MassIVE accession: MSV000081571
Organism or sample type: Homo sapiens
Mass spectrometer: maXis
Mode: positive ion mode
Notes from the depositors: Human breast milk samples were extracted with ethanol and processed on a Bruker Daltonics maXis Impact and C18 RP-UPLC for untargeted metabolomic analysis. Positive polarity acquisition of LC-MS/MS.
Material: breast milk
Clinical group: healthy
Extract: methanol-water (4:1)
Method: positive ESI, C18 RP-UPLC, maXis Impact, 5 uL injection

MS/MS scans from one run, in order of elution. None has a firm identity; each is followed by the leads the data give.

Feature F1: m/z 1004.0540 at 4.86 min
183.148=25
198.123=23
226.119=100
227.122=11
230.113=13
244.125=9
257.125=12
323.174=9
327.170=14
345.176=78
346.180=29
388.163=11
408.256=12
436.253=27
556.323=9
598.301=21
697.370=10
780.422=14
Formula: undetermined. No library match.

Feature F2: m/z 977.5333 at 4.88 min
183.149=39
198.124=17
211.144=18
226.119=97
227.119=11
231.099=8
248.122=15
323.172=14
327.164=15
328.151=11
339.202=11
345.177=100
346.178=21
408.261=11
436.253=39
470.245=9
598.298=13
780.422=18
Formula: undetermined. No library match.

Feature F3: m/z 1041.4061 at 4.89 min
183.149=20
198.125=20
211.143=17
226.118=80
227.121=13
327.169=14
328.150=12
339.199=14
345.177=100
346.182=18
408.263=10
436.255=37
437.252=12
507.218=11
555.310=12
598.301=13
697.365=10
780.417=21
Formula: undetermined. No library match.

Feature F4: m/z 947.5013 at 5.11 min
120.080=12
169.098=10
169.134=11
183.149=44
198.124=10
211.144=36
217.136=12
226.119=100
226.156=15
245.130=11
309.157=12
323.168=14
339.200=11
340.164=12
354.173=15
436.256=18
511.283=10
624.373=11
Fragments with one fitting formula: 169.134 C9H17N2O+. Formula: undetermined. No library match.

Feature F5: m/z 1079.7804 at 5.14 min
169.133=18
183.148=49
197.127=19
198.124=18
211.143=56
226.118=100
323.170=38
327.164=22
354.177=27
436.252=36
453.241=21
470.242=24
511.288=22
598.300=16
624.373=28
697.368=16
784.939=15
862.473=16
Formula: undetermined. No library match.

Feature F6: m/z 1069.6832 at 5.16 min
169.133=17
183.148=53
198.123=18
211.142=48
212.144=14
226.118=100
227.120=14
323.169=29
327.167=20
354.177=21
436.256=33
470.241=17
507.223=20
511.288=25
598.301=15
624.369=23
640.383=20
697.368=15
Fragments with one fitting formula: 169.133 C9H17N2O+. Formula: undetermined. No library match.

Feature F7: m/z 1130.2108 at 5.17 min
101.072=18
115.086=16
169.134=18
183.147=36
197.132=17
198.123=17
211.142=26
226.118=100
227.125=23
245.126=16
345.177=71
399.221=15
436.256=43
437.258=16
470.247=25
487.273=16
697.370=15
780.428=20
Fragments with one fitting formula: 169.134 C9H17N2O+, 115.086 C5H11N2O+. Formula: undetermined. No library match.

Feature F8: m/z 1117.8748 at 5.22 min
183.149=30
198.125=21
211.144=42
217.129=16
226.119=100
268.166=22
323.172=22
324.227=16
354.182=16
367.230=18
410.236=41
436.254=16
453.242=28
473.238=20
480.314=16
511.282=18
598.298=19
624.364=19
Formula: undetermined. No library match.

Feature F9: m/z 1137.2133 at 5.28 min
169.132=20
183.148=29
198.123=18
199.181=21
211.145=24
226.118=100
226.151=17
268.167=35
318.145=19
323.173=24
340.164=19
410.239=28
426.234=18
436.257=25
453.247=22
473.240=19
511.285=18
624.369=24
Formula: undetermined. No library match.

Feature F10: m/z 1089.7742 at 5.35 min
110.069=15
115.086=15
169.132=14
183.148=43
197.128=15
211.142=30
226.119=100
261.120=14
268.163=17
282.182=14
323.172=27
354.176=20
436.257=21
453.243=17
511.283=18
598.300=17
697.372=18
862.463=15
Fragments with one fitting formula: 115.086 C5H11N2O+. Formula: undetermined. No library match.

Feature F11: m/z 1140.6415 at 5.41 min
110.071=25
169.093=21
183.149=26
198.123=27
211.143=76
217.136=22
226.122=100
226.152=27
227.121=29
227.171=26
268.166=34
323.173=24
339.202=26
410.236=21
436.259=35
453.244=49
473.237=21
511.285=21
Fragments with one fitting formula: 110.071 C5H8N3+. Commonly read as 110.071 (histidine immonium), though other structures fit. Formula: undetermined. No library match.

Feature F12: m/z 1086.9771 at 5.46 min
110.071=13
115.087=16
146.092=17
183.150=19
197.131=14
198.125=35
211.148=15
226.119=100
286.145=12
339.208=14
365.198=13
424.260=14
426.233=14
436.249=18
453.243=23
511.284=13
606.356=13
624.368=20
Fragments with one fitting formula: 146.092 C5H12N3O2+, 115.087 C5H11N2O+. Formula: undetermined. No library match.

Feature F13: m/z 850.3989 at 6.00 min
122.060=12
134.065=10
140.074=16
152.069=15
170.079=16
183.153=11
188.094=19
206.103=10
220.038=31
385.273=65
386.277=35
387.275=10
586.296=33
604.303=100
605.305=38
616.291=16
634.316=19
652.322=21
Fragments with one fitting formula: 122.060 C7H8NO+. Formula: undetermined. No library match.

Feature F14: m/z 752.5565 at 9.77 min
105.070=8 = C8H9+
109.106=9
117.093=15
163.150=9
175.134=15 = C12H17N+•
197.114=9
203.176=9
233.171=20
279.177=8
294.322=15
307.300=12 = C21H39O+
361.274=100 = C23H37O3+
362.277=28
387.290=21 = C25H39O3+
417.246=21
533.328=10
611.531=9
649.411=9
Probably PE O-38:5, C43H78NO7P, as [M+H]+. (p = 0.76)
